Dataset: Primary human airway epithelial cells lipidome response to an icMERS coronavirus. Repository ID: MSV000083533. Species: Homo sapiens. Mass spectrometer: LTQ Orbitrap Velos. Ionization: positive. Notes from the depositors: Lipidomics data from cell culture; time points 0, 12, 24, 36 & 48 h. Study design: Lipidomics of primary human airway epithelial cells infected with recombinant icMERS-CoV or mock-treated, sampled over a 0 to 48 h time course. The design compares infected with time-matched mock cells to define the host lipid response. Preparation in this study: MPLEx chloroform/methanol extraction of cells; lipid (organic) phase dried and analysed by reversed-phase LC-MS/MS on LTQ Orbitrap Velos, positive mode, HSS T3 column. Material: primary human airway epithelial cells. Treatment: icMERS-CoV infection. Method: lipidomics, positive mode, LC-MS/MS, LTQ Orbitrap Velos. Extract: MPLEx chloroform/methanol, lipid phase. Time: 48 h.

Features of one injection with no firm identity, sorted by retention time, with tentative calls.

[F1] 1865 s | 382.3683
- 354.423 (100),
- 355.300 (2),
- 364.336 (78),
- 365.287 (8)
Tentative composition C24H48NO2+.

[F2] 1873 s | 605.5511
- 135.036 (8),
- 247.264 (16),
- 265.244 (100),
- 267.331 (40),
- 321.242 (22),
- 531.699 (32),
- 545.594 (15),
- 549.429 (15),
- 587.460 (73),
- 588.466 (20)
Composition C39H73O4+; not identified further. A better scan would help confirm this.

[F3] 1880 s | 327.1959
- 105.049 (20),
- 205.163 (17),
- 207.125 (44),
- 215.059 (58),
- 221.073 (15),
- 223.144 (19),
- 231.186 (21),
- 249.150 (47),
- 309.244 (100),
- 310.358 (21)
Composition C21H27O3+; not identified further. A better scan would help confirm this.
